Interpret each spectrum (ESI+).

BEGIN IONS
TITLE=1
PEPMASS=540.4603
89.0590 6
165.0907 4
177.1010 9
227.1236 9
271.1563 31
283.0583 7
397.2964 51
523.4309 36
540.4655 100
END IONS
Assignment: Likely formula C32H58O5 ([M+NH4]+, ion C32H62NO5+). Retention time: 4.6 min.

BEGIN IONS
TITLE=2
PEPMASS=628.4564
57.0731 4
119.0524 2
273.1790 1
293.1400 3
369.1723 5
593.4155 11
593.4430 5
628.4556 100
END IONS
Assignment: Tentative composition C35H64NO8+. What was isolated is the M+2 isotope of that ion. Retention time: 4.7 min.

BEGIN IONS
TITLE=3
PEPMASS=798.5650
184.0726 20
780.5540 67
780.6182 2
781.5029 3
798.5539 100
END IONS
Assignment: Likely formula C44H80NO9P ([M+H]+, ion C44H81NO9P+). Likely class: Glycerophospholipids. Retention time: 4.7 min.
Peak formulas, by exact mass: 184.0726: C5H15NO4P+ | 780.5540: C44H79NO8P+ loss of H2O

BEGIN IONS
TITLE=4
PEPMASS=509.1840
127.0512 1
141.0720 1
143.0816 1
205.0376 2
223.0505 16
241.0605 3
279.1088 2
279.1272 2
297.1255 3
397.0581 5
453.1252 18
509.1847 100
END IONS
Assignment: Likely metal adduct ion. Retention time: 4.8 min.

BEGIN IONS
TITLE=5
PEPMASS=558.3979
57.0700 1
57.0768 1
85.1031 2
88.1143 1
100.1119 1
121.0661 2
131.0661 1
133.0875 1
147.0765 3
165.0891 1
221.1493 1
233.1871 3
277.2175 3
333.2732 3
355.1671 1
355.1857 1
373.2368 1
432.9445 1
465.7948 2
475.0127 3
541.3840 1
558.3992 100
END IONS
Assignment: By mass alone: 100.1119 C6H14N+, 57.0700 C4H9+. No formula scored well. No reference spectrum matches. Retention time: 4.8 min.

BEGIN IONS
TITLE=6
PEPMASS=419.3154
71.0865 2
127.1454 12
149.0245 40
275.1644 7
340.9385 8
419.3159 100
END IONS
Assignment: Ion formula C26H43O4+; adduct and structure open. This scan alone may not settle the call. Retention time: 4.9 min.

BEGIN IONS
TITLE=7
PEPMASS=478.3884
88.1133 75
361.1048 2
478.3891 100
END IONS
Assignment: Tentative composition C29H52NO4+. This scan alone may not settle the call. Retention time: 4.9 min.

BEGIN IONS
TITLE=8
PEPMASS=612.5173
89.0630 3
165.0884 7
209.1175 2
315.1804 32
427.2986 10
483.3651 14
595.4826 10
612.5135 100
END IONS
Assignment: Ranked ion formulas (unconfirmed): C36H70NO6+ (score 0.55, explains 65%). If C36H70NO6+: main product ions: 483.3651 C28H51O6+, 315.1804 C16H27O6+, 209.1175 C12H17O3+. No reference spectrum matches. Retention time: 4.9 min.

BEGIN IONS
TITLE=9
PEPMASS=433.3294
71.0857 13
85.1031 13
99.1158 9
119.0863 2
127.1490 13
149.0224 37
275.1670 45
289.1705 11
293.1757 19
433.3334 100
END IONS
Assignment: Ion formula C27H45O4+; adduct and structure open. Likely class: Benzene and substituted derivatives. Retention time: 5.0 min.
Peak formulas, by exact mass: 71.0857: C5H11+ | 119.0863: C9H11+ | 127.1490: C9H19+ | 149.0224: C8H5O3+ | 293.1757: C17H25O4+ | 433.3334: C27H45O4+ precursor

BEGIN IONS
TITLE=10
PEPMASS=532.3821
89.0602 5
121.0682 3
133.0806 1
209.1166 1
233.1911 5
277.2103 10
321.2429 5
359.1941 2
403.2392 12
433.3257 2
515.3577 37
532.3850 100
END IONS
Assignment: Tentative composition C28H54NO8+. This spectrum alone may not be enough to confirm it. Retention time: 5.0 min.
Peak formulas, by exact mass: 233.1911: C16H25O+ | 515.3577: C28H51O8+ loss of NH3 | 532.3850: C28H54NO8+ precursor
Candidates for C28H50O8 [M+NH4]+, with the chance of each: CC(C)(C)CC(C)(C)c1ccc(OCCOCCOCCOCCOCCOCCOCCO)cc1: 0.41 | other: 0.59

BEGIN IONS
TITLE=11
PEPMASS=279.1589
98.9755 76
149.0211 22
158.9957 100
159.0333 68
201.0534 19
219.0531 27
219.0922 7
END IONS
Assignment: Reads as calcium adduct ion (CaC10H27N2O4+). Retention time: 5.1 min.

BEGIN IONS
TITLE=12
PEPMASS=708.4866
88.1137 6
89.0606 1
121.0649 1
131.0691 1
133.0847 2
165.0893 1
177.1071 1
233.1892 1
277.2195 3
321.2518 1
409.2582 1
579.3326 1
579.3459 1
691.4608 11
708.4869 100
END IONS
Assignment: Losses from the precursor: NH3 to 691.4608. By mass alone: 89.0606 C4H9O2+. No formula scored well. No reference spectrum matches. Retention time: 5.1 min.

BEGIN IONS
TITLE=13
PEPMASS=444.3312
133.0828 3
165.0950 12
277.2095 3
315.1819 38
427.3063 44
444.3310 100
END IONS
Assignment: Tentatively CC(C)(C)CC(C)(C)c1ccc(OCCOCCOCCOCCOCCO)cc1 or a related isomer (C24H42O6, [M+NH4]+). Retention time: 5.1 min.
Peak formulas, by exact mass: 315.1819: C16H27O6+ | 427.3063: C24H43O6+ loss of NH3 | 444.3310: C24H46NO6+ precursor
Candidates for C24H42O6 [M+NH4]+, with the chance of each: CC(C)(C)CC(C)(C)c1ccc(OCCOCCOCCOCCOCCO)cc1: 0.45 | other: 0.55

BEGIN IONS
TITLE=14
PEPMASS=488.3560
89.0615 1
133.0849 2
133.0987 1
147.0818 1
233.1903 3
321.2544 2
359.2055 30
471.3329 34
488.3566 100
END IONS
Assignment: Tentatively CC(C)(C)CC(C)(C)c1ccc(OCCOCCOCCOCCOCCOCCO)cc1 or a related isomer (C26H46O7, [M+NH4]+). Likely class: Benzene and substituted derivatives. Retention time: 5.2 min.
Peak formulas, by exact mass: 233.1903: C16H25O+ | 359.2055: C18H31O7+ | 471.3329: C26H47O7+ loss of NH3 | 488.3566: C26H50NO7+ precursor
Candidates for C26H46O7 [M+NH4]+, with the chance of each: CC(C)(C)CC(C)(C)c1ccc(OCCOCCOCCOCCOCCOCCO)cc1: 0.44 | other: 0.56

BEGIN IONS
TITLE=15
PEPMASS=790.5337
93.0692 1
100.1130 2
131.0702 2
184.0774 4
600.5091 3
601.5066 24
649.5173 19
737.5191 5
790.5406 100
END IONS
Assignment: Tentative composition C45H77NO8P+. Retention time: 5.3 min.

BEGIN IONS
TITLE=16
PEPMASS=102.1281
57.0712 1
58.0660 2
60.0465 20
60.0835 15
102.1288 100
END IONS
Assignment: Tentative composition C6H16N+. Retention time: 5.3 min.

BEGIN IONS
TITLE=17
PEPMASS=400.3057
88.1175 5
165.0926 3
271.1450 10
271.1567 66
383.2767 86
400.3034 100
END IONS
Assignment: Tentative composition C22H42NO5+. This spectrum alone may not be enough to confirm it. Retention time: 5.3 min.

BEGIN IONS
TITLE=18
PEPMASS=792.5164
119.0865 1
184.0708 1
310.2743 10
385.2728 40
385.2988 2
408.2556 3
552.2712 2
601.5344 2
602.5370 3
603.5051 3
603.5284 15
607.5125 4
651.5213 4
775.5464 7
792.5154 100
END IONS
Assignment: A weak lead: PS O-38:7, C44H74NO9P, [M+H]+. This scan alone may not settle the call. Retention time: 5.4 min.
Peak formulas, by exact mass: 310.2743: C19H36NO2+ | 408.2556: C26H34NO3+ | 552.2712: C28H43NO8P+ | 601.5344: C43H69O+ | 792.5154: C44H75NO9P+ precursor

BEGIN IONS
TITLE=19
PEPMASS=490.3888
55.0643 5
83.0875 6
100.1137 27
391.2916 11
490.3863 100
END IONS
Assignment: Tentative composition C30H52NO4+. This scan alone may not settle the call. Retention time: 5.5 min.

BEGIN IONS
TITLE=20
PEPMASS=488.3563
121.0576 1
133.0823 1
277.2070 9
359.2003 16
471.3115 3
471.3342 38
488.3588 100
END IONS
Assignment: [M+NH4]+ of C26H46O7; best candidate, uncertain: CC(C)(C)CC(C)(C)c1ccc(OCCOCCOCCOCCOCCOCCO)cc1. This scan alone may not settle the call. Retention time: 5.6 min.
Peak formulas, by exact mass: 471.3342: C26H47O7+ loss of NH3 | 488.3588: C26H50NO7+ precursor
Candidates for C26H46O7 [M+NH4]+, with the chance of each: CC(C)(C)CC(C)(C)c1ccc(OCCOCCOCCOCCOCCOCCO)cc1: 0.70 | other: 0.30

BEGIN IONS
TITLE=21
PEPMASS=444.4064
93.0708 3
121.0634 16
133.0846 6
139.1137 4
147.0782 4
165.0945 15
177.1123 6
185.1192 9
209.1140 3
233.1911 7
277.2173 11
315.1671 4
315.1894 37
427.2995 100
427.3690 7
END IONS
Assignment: Tentative composition C26H54NO4+. This scan alone may not settle the call. Much of the strong signal is not assigned to this ion. Retention time: 5.6 min.

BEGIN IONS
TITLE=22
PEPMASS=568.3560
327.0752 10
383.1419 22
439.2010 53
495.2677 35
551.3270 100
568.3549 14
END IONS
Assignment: Likely formula C34H47O4P ([M+NH4]+, ion C34H51NO4P+). Retention time: 5.6 min.
Peak formulas, by exact mass: 383.1419: C22H24O4P+ | 439.2010: C26H32O4P+ | 495.2677: C30H40O4P+ loss of C4H11N | 551.3270: C34H48O4P+ loss of NH3 | 568.3549: C34H51NO4P+ precursor
Candidates for C34H47O4P [M+NH4]+, with the chance of each: bis(2,4-ditert-butylphenyl) phenyl phosphate, CC(C)(C)c1ccc(OP(=O)(Oc2ccccc2)Oc2ccc(C(C)(C)C)cc2C(C)(C)C)c(C(C)(C)C)c1: 0.22 | CC(C)(C)c1ccc(OP(=O)(Oc2ccc(C(C)(C)C)cc2)Oc2ccc(C(C)(C)C)cc2C(C)(C)C)cc1 (in silico): 0.12 | other: 0.66

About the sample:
Sample origin: Rattus norvegicus
Run details: treatment: 10 minutes exercise; method: positive mode; material: isolated skeletal muscle mitochondria (gastrocnemius); strain: low capacity runner (LCR)
Study: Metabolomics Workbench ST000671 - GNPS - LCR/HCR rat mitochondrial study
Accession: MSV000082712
